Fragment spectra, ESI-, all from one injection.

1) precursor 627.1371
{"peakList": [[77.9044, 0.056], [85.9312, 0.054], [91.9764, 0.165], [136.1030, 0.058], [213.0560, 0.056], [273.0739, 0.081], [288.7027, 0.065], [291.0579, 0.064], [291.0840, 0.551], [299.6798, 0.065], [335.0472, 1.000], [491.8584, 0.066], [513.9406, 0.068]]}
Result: Ranked ion formulas (unconfirmed): C30H27O15- (63% of fragment height); C16H36O23P- (68% of fragment height). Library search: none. Observed at 1.6 min. CE 27.5.

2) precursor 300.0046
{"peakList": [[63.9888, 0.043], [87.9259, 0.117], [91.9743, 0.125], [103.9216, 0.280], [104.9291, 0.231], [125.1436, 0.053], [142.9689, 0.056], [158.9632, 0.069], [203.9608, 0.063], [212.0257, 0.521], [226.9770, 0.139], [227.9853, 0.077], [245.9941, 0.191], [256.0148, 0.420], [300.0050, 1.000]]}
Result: Reads as inorganic or metal-containing ion. Observed at 2.5 min. CE 27.5.

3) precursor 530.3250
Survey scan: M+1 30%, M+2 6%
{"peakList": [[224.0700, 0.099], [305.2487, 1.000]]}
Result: C27H49NO7P-; most likely C27H50NO7P as [M-H]-. No structure assigned. Observed at 2.9 min. CE 27.5.
Candidates for C27H50NO7P [M-H]-, with the chance of each: CCCCCCCCC=CCC=CCC=CCCCC(=O)OCC(O)COP(=O)(O)OCCN(C)C (in silico) (12%); other (88%)
Peaks: 224.0700 = C7H15NO5P-; 305.2487 = C20H33O2-

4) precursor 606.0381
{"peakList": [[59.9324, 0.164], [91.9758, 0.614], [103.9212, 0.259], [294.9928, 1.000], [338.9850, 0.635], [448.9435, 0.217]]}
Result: Reads as inorganic or metal-containing ion. Observed at 3.1 min. CE 27.5.

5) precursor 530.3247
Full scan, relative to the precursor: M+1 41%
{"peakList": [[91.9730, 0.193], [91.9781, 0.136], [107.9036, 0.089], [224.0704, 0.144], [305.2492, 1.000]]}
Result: C27H49NO7P-; most likely C27H50NO7P as [M-H]-. No structure assigned. Likely class: Glycerophospholipids. This scan alone may not settle the call. Observed at 3.3 min. CE 27.5.
Candidates for C27H50NO7P [M-H]-, with the chance of each: CCCCCCCCC=CCC=CCC=CCCCC(=O)OCC(O)COP(=O)(O)OCCN(C)C (in silico) (9%); other (91%)
Peaks: 224.0704 = C7H15NO5P-; 305.2492 = C20H33O2-

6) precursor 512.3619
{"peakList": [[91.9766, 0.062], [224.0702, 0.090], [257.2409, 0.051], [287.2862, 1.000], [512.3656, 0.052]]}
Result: No confident formula. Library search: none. Observed at 3.3 min. CE 27.5.

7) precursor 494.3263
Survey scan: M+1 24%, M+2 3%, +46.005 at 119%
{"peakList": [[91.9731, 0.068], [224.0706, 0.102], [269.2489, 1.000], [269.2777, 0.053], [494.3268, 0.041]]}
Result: C24H49NO7P-; most likely C24H50NO7P as [M-H]-. No structure assigned. Observed at 3.7 min. CE 27.5.
Peaks: 269.2489 = C17H33O2-; 494.3268 = precursor

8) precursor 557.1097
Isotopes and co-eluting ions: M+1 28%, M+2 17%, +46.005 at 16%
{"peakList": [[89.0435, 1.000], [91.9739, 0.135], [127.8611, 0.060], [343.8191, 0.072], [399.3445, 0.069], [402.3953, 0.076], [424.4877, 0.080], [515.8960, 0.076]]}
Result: Ranked ion formulas (unconfirmed): C27H25O11S- (46% of fragment height). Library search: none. Observed at 3.8 min. CE 27.5.

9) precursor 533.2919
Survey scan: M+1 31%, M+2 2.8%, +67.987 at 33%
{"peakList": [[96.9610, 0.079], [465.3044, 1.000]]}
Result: [M-H+HCOONa]- of C27H46O4S; probably cholesterol sulfate, CC(C)CCCC(C)C1CCC2C3CC=C4CC(OS(=O)(=O)O)CCC4(C)C3CCC12C or a near isomer. This ion alone may not settle the call. Observed at 5.1 min. CE 27.5.
Peaks: 96.9610 = HO4S-

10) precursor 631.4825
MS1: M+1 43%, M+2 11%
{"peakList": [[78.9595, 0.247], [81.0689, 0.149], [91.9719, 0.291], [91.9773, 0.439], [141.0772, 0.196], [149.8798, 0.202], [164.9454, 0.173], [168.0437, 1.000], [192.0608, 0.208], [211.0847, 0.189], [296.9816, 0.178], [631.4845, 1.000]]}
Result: Probably SM 29:1;O2, C34H69N2O6P, as [M-H]-. Observed at 5.7 min. CE 27.5.
Peaks: 78.9595 = O3P-; 168.0437 = C4H11NO4P-; 211.0847 = C6H16N2O4P-; 631.4845 = precursor

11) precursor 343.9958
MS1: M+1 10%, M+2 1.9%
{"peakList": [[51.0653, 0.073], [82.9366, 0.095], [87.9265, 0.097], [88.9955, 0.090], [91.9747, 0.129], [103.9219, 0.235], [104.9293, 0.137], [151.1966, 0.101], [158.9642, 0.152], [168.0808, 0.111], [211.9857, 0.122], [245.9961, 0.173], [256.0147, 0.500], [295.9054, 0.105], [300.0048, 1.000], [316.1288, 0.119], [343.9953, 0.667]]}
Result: Ranked ion formulas (unconfirmed): C7H11N3O9PS- (53% of fragment height). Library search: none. Observed at 6.0 min. CE 27.5.

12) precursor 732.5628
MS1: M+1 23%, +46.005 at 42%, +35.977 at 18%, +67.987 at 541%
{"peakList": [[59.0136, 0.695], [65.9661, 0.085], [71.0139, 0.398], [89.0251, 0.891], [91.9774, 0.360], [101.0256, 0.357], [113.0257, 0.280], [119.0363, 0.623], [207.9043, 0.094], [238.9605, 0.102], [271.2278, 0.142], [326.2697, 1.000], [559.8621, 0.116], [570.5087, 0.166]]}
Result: Probably HexCer 34:0;O4, C40H79NO10, as [M-H]-. Observed at 7.8 min. CE 27.5.
Peaks: 59.0136 = C2H3O2-; 71.0139 = C3H3O2-; 89.0251 = C3H5O3-; 101.0256 = C4H5O3-; 113.0257 = C5H5O3-; 119.0363 = C4H7O4-; 271.2278 = C16H31O3-; 326.2697 = C19H36NO3-; 570.5087 = C34H68NO5-

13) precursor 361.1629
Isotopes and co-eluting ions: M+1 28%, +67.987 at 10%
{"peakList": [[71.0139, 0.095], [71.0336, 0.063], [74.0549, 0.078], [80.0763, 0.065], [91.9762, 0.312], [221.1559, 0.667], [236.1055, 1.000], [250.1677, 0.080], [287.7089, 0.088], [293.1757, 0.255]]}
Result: Ranked ion formulas (unconfirmed): C20H25O6- (70% of fragment height). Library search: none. Observed at 8.5 min. CE 27.5.

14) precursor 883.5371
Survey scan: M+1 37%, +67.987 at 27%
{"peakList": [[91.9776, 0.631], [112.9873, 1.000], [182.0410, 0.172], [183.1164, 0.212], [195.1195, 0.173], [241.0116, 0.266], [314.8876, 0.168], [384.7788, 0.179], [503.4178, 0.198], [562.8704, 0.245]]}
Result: C47H80O13P-; most likely C47H81O13P as [M-H]-. No structure assigned. This scan alone may not settle the call. Observed at 8.6 min. CE 27.5.
Peaks: 112.9873 = C4HO4-; 183.1164 = C7H20O3P-; 195.1195 = C15H15-; 241.0116 = C6H10O8P-

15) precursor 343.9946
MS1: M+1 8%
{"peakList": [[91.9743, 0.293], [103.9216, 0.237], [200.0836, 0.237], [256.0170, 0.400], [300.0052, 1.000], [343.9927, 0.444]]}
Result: Mass differences fit CO2 to 300.0052. Ranked ion formulas (unconfirmed): C8H12NO10P2- (69% of fragment height). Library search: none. Observed at 8.8 min. CE 27.5.

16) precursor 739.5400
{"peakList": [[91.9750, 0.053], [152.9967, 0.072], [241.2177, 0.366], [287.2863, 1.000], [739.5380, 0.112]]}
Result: No confident formula. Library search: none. Observed at 8.9 min. CE 27.5.

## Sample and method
Instrument: Thermo Q Exactive Orbitrap
Run type: pooled QC
Sample: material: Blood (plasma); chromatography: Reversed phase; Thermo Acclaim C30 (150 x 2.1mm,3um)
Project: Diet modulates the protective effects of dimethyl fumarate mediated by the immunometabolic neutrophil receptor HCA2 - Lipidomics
